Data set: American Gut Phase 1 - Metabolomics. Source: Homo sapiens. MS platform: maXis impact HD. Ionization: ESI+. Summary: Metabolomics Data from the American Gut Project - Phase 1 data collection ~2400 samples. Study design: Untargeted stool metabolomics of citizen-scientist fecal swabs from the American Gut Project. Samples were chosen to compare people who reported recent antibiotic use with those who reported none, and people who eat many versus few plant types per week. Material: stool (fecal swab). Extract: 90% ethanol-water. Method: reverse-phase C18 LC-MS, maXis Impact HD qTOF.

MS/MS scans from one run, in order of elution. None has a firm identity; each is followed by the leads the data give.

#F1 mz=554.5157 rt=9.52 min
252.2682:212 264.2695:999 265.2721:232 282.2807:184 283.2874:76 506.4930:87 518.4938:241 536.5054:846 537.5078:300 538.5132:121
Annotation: Composition C34H68NO4+; not identified further. This scan alone may not settle the call.

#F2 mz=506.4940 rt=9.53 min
252.2727:88 253.2780:53 264.2674:999[C18H34N+] 265.2729:164 266.2759:48 282.2767:129[C18H36NO+] 488.4847:163 503.2827:186 504.2836:135 506.4930:649[precursor]
Annotation: Composition C33H64NO2+; not identified further. Likely class: Sphingolipids. This scan alone may not settle the call. (p = 0.95)

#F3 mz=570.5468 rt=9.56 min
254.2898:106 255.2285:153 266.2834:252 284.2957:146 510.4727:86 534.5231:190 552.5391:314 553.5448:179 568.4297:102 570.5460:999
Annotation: Composition C35H72NO4+; not identified further.

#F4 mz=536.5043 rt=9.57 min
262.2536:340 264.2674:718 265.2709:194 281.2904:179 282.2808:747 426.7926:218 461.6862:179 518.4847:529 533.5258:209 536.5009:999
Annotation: Best ion formula, uncertain: C34H66NO3+.

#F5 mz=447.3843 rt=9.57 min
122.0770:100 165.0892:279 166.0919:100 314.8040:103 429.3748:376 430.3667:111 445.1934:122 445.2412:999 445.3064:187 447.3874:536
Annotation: No formula scored well. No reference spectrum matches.

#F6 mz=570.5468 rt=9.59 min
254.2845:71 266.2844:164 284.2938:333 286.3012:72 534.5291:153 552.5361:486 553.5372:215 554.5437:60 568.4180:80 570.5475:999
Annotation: Losses from the precursor: H2O to 552.5361. Formula candidates: C35H72NO4+ (52% of fragment height). The first would be C35H71NO4 as [M+H]+. Under C35H72NO4+: peaks explained: 552.5361 C35H70NO3+, 284.2938 C18H38NO+, 266.2844 C18H36N+, 254.2845 C17H36N+. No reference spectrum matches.

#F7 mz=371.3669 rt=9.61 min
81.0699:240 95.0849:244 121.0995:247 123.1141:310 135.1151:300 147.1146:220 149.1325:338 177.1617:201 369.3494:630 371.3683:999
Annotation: Composition C27H47+; not identified further. This scan alone may not settle the call.

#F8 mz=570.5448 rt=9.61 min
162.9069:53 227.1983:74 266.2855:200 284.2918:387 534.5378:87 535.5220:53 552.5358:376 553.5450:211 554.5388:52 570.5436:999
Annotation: Best ion formula, uncertain: C35H72NO4+.

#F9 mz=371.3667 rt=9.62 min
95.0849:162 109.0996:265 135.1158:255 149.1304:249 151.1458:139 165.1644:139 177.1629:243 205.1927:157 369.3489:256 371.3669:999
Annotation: Composition C27H47+; not identified further. This scan alone may not settle the call.

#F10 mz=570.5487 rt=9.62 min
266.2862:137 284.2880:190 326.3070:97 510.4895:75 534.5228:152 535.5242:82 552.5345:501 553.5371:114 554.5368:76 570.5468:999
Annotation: Composition C35H72NO4+; not identified further. This scan alone may not settle the call.

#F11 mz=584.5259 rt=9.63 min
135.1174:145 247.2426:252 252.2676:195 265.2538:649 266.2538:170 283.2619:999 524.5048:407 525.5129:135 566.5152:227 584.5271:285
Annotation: Best ion formula, uncertain: C35H70NO5+. This scan alone may not settle the call.

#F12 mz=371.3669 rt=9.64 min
81.0690:207[C6H9+] 95.0849:220[C7H11+] 109.1003:258[C8H13+] 135.1151:216 149.1319:274[C11H17+] 163.1481:223[C12H19+] 177.1633:170[C13H21+] 207.2125:185 369.3493:386 371.3661:999[precursor]
Annotation: Composition C27H47+; not identified further. (p = 1.00)

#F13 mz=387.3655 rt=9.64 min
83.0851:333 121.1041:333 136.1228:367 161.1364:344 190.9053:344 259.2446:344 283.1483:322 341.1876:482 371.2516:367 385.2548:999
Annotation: Best ion formula, uncertain: C24H51OS+. This scan alone may not settle the call.

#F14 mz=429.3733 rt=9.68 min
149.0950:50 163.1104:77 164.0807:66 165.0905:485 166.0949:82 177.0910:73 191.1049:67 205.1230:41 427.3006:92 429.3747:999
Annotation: Formula candidates: C29H49O2+ (56% of fragment height). Under C29H49O2+: fragments: 191.1049 C12H15O2+, 177.0910 C11H13O2+, 165.0905 C10H13O2+, 163.1104 C11H15O+, 149.0950 C10H13O+. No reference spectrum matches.

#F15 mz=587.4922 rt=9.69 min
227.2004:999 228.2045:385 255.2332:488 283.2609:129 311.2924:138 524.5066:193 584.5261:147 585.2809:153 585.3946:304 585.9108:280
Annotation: No formula scored well. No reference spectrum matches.
